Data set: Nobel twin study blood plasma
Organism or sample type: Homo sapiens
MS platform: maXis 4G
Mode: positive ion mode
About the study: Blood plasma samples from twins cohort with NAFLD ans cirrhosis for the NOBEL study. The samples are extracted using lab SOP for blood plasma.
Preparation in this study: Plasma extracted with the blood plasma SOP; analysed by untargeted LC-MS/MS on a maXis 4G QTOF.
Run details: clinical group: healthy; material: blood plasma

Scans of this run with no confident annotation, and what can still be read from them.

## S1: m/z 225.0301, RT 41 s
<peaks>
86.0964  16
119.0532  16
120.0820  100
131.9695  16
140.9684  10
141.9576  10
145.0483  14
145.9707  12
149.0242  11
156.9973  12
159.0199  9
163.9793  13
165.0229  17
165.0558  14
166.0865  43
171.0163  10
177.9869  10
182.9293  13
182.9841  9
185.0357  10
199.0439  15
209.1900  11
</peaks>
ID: No formula scored well. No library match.

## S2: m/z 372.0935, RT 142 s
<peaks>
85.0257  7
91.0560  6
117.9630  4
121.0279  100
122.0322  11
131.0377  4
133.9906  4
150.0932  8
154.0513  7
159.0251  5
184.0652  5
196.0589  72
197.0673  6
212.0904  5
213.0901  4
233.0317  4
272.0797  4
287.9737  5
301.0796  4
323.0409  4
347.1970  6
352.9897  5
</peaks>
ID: Tentative composition C15H18NO10+. A better scan would help confirm this.
Annotated peaks: 121.0279: C7H5O2+; 213.0901: C14H13O2+; 323.0409: C14H11O9+

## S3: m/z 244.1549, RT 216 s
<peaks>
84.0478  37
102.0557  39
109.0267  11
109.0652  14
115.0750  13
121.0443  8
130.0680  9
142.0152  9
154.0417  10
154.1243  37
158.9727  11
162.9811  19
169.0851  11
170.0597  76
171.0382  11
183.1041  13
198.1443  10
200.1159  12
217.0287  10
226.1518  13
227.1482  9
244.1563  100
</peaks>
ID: Low-mass fragments fit 115.0750 C6H11O2+, 109.0652 C7H9O+. No formula scored well. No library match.

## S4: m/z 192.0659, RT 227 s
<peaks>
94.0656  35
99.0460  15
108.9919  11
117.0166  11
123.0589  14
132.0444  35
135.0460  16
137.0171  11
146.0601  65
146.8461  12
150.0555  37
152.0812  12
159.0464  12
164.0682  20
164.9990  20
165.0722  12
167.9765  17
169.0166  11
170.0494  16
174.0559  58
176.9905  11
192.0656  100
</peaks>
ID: Composition C10H10NO3+; not identified further.

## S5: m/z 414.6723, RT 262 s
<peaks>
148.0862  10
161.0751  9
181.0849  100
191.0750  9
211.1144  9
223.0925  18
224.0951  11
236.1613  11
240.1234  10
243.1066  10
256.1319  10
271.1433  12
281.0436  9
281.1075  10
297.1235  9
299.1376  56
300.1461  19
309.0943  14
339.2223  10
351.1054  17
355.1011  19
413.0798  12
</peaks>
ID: No formula scored well. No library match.

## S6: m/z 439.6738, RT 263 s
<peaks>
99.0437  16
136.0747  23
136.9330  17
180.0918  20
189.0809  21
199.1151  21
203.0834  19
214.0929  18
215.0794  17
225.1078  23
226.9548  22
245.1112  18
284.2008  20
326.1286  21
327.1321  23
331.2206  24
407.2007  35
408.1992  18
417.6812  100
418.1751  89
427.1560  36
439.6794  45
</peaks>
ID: Low-mass fragments fit 99.0437 C5H7O2+. No formula scored well. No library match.

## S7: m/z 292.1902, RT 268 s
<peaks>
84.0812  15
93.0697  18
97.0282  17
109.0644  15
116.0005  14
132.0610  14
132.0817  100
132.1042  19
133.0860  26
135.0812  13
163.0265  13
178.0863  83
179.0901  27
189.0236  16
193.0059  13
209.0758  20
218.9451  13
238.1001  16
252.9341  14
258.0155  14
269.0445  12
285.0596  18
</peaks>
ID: Low-mass fragments fit 109.0644 C7H9O+, 97.0282 C5H5O2+, 93.0697 C7H9+, 84.0812 C5H10N+. Possible markers: 84.0812 (lysine or pipecolate immonium). No formula scored well. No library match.

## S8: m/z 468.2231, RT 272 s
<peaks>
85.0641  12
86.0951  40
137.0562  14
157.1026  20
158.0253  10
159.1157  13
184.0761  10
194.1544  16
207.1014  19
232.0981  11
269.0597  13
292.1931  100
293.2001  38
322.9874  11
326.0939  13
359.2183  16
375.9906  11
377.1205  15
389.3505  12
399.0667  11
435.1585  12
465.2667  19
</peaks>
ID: Tentative composition C23H34NO9+. A better scan would help confirm this.

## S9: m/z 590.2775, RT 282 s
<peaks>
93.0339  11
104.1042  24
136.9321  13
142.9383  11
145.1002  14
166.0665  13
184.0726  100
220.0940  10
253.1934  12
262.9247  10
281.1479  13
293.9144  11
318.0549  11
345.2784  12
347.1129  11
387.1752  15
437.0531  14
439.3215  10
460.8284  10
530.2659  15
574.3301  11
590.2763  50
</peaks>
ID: Low-mass fragments fit 93.0339 C6H5O+. No formula scored well. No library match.

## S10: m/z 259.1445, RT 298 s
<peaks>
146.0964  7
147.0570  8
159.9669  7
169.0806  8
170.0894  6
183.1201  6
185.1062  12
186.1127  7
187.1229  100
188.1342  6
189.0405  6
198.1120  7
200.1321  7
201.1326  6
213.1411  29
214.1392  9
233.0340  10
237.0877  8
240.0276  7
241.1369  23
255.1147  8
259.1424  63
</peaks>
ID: Low-mass fragments fit 146.0964 C10H12N+. Formula candidates: C15H19N2O2+ (19% of fragment height). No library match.

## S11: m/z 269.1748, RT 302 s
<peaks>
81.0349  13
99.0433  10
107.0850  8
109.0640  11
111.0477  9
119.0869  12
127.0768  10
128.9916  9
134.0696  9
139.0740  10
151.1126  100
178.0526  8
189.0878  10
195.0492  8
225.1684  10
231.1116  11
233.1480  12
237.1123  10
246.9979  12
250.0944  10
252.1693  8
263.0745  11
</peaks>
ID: Tentative composition C15H25O4+.
Annotated peaks: 99.0433: C5H7O2+; 107.0850: C8H11+; 109.0640: C7H9O+; 151.1126: C10H15O+

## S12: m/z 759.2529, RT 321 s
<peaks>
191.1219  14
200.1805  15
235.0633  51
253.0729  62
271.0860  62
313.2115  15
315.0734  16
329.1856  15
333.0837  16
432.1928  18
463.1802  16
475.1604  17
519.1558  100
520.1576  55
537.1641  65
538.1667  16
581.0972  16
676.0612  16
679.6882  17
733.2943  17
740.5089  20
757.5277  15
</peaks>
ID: No formula scored well. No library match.

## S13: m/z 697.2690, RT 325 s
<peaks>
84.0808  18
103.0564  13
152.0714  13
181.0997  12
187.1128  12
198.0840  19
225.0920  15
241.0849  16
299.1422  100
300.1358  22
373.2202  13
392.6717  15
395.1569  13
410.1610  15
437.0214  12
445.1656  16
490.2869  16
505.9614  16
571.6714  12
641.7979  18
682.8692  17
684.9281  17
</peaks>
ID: Low-mass fragments fit 84.0808 C5H10N+. Possible markers: 84.0808 (lysine or pipecolate immonium). No formula scored well. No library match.

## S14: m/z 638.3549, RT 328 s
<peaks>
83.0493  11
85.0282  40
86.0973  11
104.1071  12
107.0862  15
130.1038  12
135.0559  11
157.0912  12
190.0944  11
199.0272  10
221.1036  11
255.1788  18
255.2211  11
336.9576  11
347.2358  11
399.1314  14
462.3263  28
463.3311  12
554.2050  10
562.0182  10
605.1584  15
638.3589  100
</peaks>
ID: Low-mass fragments fit 104.1071 C5H14NO+, 85.0282 C4H5O2+, 83.0493 C5H7O+. Possible markers: 104.1071 (choline). No formula scored well. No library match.

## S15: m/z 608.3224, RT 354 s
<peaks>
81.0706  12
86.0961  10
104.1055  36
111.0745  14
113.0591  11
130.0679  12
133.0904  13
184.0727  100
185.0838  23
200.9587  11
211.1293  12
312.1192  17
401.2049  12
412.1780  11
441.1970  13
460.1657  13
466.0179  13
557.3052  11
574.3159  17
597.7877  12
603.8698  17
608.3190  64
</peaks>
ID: Low-mass fragments fit 86.0961 C5H12N+. No formula scored well. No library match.
